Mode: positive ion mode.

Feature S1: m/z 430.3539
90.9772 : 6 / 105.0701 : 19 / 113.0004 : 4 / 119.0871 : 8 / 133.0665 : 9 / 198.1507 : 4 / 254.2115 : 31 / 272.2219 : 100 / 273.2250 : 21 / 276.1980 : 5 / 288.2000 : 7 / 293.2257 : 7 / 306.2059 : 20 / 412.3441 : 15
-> Ranked ion formulas (unconfirmed): C24H48NO5+ 0.91. If right, neutral C24H47NO5, [M+H]+. Mass differences fit H2O to 412.3441. By mass alone: 105.0701 C8H9+. tR 4.4 min.

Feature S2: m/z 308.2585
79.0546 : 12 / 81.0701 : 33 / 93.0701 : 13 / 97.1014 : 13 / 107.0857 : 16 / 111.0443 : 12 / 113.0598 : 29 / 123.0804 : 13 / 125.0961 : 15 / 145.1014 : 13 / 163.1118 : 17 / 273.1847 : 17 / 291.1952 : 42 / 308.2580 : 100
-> Ion formula C19H34NO2+; adduct and structure open. Estimated probability 0.98. tR 4.4 min.

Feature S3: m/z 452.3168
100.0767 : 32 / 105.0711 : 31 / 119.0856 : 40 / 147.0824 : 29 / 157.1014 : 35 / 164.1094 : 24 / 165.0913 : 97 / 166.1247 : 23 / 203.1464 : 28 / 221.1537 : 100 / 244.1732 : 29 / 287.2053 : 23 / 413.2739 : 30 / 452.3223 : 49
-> Tentative composition C29H42NO3+. A better scan would help confirm this. Estimated probability 0.73. tR 4.4 min.

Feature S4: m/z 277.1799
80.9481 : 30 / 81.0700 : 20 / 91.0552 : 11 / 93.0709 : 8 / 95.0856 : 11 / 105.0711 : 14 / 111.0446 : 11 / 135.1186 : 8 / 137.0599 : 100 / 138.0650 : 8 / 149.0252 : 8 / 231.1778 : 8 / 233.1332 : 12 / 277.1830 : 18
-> Ion formula C17H25O3+; adduct and structure open. A better scan would help confirm this. Estimated probability 0.96. tR 4.4 min.
Structure candidates for C17H24O3 [M+H]+, most likely first: Onchidal, C=C1CCCC(C)(C)C1CC=C(C=O)C=COC(C)=O 0.11 | (3-formyl-7,11-dimethyldodeca-1,3,6,10-tetraenyl) acetate, CC(=O)OC=CC(C=O)=CCC=C(C)CCC=C(C)C 0.05 | CC(=O)OC=CC(C=O)=CCC1C(C)=CCCC1(C)C 0.04 | something else 0.80

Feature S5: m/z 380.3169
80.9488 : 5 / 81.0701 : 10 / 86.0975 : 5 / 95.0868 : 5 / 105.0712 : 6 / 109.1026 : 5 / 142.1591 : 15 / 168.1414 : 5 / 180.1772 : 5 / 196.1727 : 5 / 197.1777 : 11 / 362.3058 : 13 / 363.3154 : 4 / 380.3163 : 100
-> Tentative composition C23H42NO3+. A better scan would help confirm this. Estimated probability 0.81. tR 4.4 min.

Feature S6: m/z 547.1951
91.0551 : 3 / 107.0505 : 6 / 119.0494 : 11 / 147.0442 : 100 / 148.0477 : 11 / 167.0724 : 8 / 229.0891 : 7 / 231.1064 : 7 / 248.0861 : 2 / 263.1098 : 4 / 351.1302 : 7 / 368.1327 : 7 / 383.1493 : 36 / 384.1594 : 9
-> Tentative composition C31H31O9+. A better scan would help confirm this. Estimated probability 0.61. tR 4.4 min.

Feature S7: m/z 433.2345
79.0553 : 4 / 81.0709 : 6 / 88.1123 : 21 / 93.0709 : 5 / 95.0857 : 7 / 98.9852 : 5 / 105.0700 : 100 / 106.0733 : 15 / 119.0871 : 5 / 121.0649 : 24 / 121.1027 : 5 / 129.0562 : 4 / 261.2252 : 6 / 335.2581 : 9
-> Likely formula C21H37O7P ([M+H]+, ion C21H38O7P+). Likely class: Glycerophospholipids. A better scan would help confirm this. Estimated probability 0.82. tR 4.4 min.

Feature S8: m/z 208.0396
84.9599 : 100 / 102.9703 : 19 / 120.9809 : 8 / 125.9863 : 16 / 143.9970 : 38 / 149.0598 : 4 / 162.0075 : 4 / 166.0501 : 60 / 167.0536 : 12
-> Probably not a sample metabolite as such: calcium adduct ion, CaC7H10N3O2+. A better scan would help confirm this. Estimated probability 0.79. tR 4.4 min.

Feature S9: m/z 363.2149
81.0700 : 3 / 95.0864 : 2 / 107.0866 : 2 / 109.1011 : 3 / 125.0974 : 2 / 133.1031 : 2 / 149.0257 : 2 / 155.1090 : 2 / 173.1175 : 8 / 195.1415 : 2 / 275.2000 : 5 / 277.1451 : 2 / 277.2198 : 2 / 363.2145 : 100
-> Ion formula C19H32NaO5+; adduct and structure open. A better scan would help confirm this. tR 4.4 min.

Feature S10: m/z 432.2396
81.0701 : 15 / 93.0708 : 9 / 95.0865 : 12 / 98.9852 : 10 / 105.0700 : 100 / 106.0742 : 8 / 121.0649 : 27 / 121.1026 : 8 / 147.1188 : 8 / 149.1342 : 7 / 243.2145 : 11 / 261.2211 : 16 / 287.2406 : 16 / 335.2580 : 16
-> Likely formula C24H30O6 ([M+NH4]+, ion C24H34NO6+). A better scan would help confirm this. Estimated probability 0.92. tR 4.4 min.

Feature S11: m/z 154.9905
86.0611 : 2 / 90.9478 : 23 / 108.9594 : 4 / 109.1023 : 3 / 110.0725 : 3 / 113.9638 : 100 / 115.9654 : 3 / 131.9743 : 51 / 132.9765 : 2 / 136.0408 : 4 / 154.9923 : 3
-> Reads as inorganic or metal-containing ion. Estimated probability 0.80. tR 4.5 min.

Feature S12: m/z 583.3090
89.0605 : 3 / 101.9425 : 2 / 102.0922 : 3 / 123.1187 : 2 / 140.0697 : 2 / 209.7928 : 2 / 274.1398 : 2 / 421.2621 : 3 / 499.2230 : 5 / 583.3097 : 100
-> Ion formula C28H48NaO11+; adduct and structure open. Another ion of the same compound would help confirm this. tR 4.5 min.

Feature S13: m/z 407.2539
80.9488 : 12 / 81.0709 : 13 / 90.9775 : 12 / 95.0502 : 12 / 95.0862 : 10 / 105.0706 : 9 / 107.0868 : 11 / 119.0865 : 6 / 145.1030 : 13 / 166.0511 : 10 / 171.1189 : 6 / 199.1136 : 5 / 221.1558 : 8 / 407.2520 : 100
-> By mass alone: 105.0706 C8H9+, 95.0862 C7H11+. tR 4.5 min.

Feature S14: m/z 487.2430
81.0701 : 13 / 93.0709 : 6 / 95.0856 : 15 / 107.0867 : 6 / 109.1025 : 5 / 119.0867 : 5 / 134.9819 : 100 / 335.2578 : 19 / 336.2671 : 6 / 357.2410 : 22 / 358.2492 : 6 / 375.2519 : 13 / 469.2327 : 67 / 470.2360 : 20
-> Tentative composition C22H41NaO8P+. Estimated probability 0.59. tR 4.5 min.

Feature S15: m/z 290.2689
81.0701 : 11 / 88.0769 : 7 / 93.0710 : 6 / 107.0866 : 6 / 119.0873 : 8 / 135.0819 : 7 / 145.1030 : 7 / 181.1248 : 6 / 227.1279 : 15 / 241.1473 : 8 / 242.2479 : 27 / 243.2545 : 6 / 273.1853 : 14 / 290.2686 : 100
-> Tentative composition C16H36NO3+. tR 4.5 min.

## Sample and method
Organism or sample type: Zea mays
Mass spectrometer: Q-Exactive
Preparation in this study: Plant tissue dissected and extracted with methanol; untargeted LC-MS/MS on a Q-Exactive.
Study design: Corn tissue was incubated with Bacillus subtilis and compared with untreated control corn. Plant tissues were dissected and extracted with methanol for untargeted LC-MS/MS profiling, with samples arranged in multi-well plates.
Sample metadata: treatment: untreated control; extract: methanol; material: corn plant tissue
Dataset: Corn-Bacillus Interaction V
